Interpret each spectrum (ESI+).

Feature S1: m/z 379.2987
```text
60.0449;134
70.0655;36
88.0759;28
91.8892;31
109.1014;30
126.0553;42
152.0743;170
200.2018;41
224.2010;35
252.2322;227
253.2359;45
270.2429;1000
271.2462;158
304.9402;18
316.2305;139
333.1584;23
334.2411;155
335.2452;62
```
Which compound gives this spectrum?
Precursor loses C2H7N to 334.2411. Fragments with one fitting formula: 60.0449 C2H6NO+. No confident formula. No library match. RT = 4.5 min

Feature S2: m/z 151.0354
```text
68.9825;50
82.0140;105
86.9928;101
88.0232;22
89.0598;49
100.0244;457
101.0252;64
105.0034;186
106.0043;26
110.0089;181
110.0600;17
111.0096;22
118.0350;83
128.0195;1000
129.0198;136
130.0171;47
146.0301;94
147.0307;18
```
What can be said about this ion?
Probably not a sample metabolite as such: magnesium adduct ion, MgC5H7N2O2+. Confidence 0.79. RT = 4.5 min

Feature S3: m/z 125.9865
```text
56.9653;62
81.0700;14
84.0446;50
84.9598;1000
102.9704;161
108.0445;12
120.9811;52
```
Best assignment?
Probably not a sample metabolite as such: calcium adduct ion, CaC3H4NO2+. Confidence 0.65. RT = 4.5 min

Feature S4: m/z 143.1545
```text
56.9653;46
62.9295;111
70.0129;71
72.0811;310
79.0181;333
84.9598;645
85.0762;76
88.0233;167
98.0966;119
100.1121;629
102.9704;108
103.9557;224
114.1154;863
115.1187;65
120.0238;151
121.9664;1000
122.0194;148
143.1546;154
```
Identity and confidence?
Ion C8H19N2+, likely [M+H]+ of C8H18N2; structure open. Some main peaks are unassigned, so the spectrum may be mixed. RT = 4.5 min

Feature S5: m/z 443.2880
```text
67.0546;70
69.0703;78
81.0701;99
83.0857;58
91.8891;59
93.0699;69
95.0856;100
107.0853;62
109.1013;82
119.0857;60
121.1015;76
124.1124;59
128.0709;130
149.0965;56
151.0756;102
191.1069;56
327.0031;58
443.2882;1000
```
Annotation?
Best ion formula, uncertain: C24H40N2NaO4+. This ion alone may not settle the call. Confidence 0.84. RT = 4.5 min.
Peaks: 67.0546: C5H7+; 69.0703: C5H9+; 81.0701: C6H9+; 83.0857: C6H11+; 93.0699: C7H9+; 95.0856: C7H11+; 107.0853: C8H11+; 109.1013: C8H13+; 119.0857: C9H11+; 121.1015: C9H13+; 124.1124: C8H14N+; 128.0709: C6H10NO2+; 149.0965: C10H13O+; 151.0756: C9H11O2+; 191.1069: C12H15O2+; 443.2882: C24H40N2NaO4+ (precursor)

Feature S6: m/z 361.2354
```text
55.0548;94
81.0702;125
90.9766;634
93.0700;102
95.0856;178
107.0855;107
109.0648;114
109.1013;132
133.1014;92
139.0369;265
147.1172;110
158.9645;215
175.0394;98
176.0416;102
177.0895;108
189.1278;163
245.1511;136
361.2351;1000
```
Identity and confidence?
Ion C20H34NaO4+, likely [M+Na]+ of C20H34O4; structure open. A better scan would help confirm this. Confidence 0.89. RT = 4.5 min.
Peaks: 55.0548: C4H7+; 81.0702: C6H9+; 93.0700: C7H9+; 95.0856: C7H11+; 107.0855: C8H11+; 109.0648: C7H9O+; 109.1013: C8H13+; 133.1014: C10H13+; 139.0369: C5H8NaO3+; 147.1172: C11H15+; 177.0895: C9H14NaO2+; 189.1278: C13H17O+; 245.1511: C14H22NaO2+; 361.2351: C20H34NaO4+ (precursor)

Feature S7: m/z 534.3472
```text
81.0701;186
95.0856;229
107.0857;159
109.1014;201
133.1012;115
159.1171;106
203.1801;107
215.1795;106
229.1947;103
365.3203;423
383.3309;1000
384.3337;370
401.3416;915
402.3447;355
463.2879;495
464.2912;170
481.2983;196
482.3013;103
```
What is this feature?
Best ion formula, uncertain: C27H52NO7S+. RT = 4.6 min

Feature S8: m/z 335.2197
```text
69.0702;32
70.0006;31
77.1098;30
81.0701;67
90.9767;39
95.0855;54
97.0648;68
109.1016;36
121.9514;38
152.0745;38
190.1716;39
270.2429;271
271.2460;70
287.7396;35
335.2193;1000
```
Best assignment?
Best ion formula, uncertain: C18H32NaO4+. A better scan would help confirm this. RT = 4.6 min

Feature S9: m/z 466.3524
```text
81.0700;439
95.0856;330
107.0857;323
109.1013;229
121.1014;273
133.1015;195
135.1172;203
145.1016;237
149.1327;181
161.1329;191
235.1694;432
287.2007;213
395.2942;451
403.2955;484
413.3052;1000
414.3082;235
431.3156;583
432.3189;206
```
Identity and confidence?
Ion C27H48NO5+, likely [M+NH4]+ of C27H44O5; structure open. Confidence 0.88. RT = 4.6 min.
Candidates for C27H44O5 [M+NH4]+, with the chance of each: 0.20 CC(C)CC1(O)CC(C)C2C1C(=O)C1C3C(O)C(O)C4CC(O)CCC4(C)C3CCC12C; 0.80 not listed
Peaks: 81.0700: C6H9+; 95.0856: C7H11+; 107.0857: C8H11+; 109.1013: C8H13+; 121.1014: C9H13+; 133.1015: C10H13+; 135.1172: C10H15+; 145.1016: C11H13+; 149.1327: C11H17+; 161.1329: C12H17+; 235.1694: C15H23O2+; 395.2942: C27H39O2+ (loss of H9NO3); 413.3052: C27H41O3+ (loss of 2 H2O + NH3); 431.3156: C27H43O4+ (loss of H2O + NH3)

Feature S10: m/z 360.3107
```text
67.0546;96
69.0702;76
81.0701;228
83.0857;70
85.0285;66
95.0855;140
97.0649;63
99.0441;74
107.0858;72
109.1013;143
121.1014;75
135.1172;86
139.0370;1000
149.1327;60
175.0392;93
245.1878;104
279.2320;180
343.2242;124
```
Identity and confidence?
Best ion formula, uncertain: C20H42NO4+. A better scan would help confirm this. Some main peaks are unassigned, so the spectrum may be mixed. RT = 4.6 min

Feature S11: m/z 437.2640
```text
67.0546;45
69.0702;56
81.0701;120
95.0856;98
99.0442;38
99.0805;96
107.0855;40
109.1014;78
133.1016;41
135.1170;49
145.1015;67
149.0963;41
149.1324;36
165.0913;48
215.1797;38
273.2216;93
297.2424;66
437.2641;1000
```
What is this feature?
Fragments with one fitting formula: 165.0913 C10H13O2+, 149.1324 C11H17+, 149.0963 C10H13O+, 145.1015 C11H13+, 135.1170 C10H15+, 133.1016 C10H13+, 109.1014 C8H13+, 107.0855 C8H11+, 99.0805 C6H11O+, 99.0442 C5H7O2+, 95.0856 C7H11+, 81.0701 C6H9+, 69.0702 C5H9+, 67.0546 C5H7+. Tentative formulas, best first: C23H37N2O6+, score 0.33. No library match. RT = 4.6 min

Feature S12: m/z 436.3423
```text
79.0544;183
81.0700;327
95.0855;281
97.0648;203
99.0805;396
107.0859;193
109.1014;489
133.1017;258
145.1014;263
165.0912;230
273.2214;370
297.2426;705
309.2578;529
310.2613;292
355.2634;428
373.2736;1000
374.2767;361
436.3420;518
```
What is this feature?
Best ion formula, uncertain: C26H46NO4+. Confidence 0.84. RT = 4.7 min.
Candidates for C26H42O4 [M+NH4]+, with the chance of each: 0.22 Maxacalcitol, C=C1C(=CC=C2CCCC3(C)C2CCC3C(C)OCCC(C)(C)O)CC(O)CC1O; 0.78 not listed
Peaks: 79.0544: C6H7+; 81.0700: C6H9+; 95.0855: C7H11+; 97.0648: C6H9O+; 99.0805: C6H11O+; 107.0859: C8H11+; 109.1014: C8H13+; 133.1017: C10H13+; 145.1014: C11H13+; 165.0912: C10H13O2+; 273.2214: C19H29O+; 297.2426: C18H33O3+; 309.2578: C23H33+; 355.2634: C24H35O2+ (loss of C2H11NO2); 373.2736: C24H37O3+ (loss of C2H9NO); 436.3420: C26H46NO4+ (precursor)

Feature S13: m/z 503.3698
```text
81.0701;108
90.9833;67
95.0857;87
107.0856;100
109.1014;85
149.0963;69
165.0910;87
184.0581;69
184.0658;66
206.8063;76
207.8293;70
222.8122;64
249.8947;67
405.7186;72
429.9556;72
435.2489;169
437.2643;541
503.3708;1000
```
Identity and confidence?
Best ion formula, uncertain: C29H52NaO5+. The call may need more than this one scan. RT = 4.7 min

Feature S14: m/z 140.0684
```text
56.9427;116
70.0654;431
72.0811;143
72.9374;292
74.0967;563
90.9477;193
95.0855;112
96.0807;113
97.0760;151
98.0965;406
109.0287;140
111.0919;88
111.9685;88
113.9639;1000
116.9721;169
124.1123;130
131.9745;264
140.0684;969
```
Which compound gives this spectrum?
Fragments with one fitting formula: 72.0811 C4H10N+, 70.0654 C4H8N+. Often a marker: 70.0654 (proline immonium); isomers are possible. No confident formula. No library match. RT = 4.7 min

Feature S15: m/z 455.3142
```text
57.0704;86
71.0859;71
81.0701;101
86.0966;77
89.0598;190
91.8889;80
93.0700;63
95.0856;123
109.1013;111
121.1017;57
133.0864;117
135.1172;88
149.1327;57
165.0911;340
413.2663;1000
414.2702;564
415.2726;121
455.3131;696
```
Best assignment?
Best ion formula, uncertain: C27H44NaO4+. Confidence 0.58. RT = 4.7 min.
Candidates for C27H44O4 [M+Na]+, with the chance of each: 0.32 Cc1c(C)c2c(c(C)c1O)CCC(C)(CCCC(C)CCCC(C)CCCC(=O)O)O2; 0.04 CC(C)OC(=O)CCC(C)C1CCC2C3CCC4CC(=O)CCC4(C)C3CC(O)C12C; 0.64 not listed
Peaks: 57.0704: C4H9+; 71.0859: C5H11+; 81.0701: C6H9+; 93.0700: C7H9+; 95.0856: C7H11+; 109.1013: C8H13+; 121.1017: C9H13+; 135.1172: C10H15+; 149.1327: C11H17+; 165.0911: C10H13O2+; 413.2663: C24H38NaO4+ (loss of C3H6); 455.3131: C27H44NaO4+ (precursor)

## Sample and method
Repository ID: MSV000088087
